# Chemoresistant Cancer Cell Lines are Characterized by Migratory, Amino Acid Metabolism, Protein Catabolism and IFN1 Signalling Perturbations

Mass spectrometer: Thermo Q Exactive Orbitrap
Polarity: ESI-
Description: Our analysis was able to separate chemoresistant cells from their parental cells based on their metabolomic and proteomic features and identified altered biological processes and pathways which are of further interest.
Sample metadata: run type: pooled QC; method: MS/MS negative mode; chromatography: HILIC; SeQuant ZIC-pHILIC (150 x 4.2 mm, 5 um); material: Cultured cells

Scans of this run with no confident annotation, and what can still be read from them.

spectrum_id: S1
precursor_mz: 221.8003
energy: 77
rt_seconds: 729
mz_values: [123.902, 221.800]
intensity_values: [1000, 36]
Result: Reads as inorganic or metal-containing ion.

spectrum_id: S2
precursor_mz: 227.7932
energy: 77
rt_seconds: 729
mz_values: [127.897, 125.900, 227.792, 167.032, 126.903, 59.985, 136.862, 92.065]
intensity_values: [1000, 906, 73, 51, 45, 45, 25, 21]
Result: Reads as inorganic or metal-containing ion.

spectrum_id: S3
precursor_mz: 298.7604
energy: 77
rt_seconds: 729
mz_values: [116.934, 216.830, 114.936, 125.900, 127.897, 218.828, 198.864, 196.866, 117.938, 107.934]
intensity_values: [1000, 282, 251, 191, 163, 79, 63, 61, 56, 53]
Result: Reads as inorganic or metal-containing ion.

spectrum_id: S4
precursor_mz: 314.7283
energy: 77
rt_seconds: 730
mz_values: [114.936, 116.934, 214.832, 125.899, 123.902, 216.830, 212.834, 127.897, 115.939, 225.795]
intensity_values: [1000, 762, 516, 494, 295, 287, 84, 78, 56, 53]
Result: Reads as inorganic or metal-containing ion.

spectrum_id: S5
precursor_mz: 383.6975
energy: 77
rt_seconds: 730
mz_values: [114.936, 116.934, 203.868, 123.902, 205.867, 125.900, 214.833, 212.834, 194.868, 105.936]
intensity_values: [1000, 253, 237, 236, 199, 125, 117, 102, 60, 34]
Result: Reads as inorganic or metal-containing ion.

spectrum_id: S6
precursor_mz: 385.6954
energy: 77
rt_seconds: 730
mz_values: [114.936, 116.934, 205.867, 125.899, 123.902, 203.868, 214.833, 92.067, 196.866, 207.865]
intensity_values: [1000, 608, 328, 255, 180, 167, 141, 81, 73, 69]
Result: Reads as inorganic or metal-containing ion.

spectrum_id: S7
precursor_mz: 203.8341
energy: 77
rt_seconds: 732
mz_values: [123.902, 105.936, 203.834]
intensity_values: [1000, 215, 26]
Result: Reads as inorganic or metal-containing ion.

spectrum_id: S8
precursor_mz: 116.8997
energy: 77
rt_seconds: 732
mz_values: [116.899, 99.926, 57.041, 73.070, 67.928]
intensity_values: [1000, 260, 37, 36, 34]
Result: Reads as inorganic or metal-containing ion.

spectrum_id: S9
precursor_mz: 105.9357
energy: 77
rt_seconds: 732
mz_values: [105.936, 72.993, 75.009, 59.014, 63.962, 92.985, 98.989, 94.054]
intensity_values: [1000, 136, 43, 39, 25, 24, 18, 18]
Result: No formula scored well. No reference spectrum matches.

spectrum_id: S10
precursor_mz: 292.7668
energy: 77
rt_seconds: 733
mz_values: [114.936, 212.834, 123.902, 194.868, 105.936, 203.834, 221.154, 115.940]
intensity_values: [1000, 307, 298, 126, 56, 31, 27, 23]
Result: Reads as inorganic or metal-containing ion.

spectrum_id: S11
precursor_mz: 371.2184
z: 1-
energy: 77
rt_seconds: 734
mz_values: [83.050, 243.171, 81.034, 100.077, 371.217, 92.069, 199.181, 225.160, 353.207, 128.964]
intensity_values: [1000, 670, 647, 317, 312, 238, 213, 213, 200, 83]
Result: Losses from the precursor: H2O to 353.207, C6H10O4 to 225.160. Peaks explained: 243.171 C12H23N2O3-, 225.160 C12H21N2O2-, 199.181 C11H23N2O-, 100.077 C5H10NO-, 83.050 C5H7O-, 81.034 C5H5O-. [M-H]- of C18H32N2O6; a weak lead is O=C(O)CCCCC(=O)NCCCCCCNC(=O)CCCCC(=O)O or something close to it.
Candidates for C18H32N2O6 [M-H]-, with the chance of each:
O=C(O)CCCCC(=O)NCCCCCCNC(=O)CCCCC(=O)O (46%)
other (54%)

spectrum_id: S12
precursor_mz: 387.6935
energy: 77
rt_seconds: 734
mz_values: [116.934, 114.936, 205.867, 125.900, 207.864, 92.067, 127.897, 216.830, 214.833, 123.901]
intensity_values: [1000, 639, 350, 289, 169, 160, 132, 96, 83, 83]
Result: Reads as inorganic or metal-containing ion.

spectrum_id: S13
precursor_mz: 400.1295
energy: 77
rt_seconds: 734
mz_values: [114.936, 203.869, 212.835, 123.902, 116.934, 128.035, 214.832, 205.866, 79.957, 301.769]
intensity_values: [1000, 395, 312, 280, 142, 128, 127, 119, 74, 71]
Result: No formula scored well. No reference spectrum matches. The spectrum may be mixed.

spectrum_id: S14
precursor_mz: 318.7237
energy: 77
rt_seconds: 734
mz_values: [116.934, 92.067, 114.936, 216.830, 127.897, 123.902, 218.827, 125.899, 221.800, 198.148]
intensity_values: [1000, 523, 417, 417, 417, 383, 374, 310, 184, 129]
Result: Reads as inorganic or metal-containing ion.

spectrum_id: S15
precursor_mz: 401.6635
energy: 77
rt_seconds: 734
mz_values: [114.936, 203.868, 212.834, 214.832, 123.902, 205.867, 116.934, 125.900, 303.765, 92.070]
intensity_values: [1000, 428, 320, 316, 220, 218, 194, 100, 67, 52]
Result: Reads as inorganic or metal-containing ion.

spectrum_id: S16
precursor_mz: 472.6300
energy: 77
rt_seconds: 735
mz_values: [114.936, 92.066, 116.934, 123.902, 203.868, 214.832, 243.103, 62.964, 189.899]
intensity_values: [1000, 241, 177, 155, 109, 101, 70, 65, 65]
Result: Reads as inorganic or metal-containing ion.

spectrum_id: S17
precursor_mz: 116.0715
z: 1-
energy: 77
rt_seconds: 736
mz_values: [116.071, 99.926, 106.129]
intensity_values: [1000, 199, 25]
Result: Ion formula probably C5H10NO2-. A better scan would help confirm this.

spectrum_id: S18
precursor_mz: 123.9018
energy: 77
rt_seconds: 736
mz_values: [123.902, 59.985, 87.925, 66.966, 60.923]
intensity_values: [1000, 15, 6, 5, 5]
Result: Reads as inorganic or metal-containing ion.

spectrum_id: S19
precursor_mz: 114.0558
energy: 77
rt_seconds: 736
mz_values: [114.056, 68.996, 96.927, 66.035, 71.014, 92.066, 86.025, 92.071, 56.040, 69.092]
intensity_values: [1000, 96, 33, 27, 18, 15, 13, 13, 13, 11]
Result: Losses from the precursor: C2H4 to 86.025. Fragment formulas: 86.025 C3H4NO2-, 71.014 C3H3O2-, 66.035 C4H4N-. Ion formula probably C5H8NO2-.

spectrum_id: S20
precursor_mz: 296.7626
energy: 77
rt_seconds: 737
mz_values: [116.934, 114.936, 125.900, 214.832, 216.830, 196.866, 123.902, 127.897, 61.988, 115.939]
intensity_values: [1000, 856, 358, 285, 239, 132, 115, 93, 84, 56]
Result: Reads as inorganic or metal-containing ion.

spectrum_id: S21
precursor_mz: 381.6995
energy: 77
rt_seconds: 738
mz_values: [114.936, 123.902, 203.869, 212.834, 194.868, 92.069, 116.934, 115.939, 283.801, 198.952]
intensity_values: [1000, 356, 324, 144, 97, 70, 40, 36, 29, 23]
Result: Reads as inorganic or metal-containing ion.

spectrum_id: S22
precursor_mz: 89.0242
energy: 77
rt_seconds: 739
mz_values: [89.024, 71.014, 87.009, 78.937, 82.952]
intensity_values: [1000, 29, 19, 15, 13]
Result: Losses from the precursor: H2O to 71.014. Likely formula C3H6O3 ([M-H]-, ion C3H5O3-).

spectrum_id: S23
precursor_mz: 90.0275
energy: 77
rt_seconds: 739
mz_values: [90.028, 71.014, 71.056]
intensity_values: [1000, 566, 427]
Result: Likely formula C3H6O3 ([M-H]-, ion C3H5O3-). What was isolated is the M+1 isotope of that ion.

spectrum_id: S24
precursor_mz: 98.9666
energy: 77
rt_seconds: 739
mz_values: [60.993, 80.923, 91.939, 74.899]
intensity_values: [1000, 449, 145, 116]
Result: Reads as inorganic or metal-containing ion.

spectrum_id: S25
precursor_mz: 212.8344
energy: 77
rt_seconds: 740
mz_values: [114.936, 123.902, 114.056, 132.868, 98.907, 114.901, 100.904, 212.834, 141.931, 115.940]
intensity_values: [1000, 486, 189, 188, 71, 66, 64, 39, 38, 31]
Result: Reads as inorganic or metal-containing ion.

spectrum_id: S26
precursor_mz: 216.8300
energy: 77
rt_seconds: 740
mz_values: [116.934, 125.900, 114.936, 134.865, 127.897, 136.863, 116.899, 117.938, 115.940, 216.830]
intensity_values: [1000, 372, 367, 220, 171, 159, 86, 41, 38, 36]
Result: Reads as inorganic or metal-containing ion.

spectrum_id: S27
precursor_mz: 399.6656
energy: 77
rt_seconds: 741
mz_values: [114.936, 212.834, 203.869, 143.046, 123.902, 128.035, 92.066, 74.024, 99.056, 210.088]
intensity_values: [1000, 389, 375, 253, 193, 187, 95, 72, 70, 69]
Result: Reads as inorganic or metal-containing ion. The spectrum may be mixed.

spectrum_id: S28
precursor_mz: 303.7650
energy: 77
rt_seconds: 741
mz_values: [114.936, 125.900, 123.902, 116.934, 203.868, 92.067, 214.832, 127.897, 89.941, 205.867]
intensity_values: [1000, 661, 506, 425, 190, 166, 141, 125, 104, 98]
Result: Reads as inorganic or metal-containing ion.

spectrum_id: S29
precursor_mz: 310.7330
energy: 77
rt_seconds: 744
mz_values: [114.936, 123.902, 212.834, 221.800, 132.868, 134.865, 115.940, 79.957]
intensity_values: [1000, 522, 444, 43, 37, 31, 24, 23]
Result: Reads as inorganic or metal-containing ion.

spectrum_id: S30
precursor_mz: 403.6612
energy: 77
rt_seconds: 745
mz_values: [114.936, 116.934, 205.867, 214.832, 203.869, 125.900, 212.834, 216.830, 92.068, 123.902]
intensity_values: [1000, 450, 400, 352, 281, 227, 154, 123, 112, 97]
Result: Reads as inorganic or metal-containing ion.
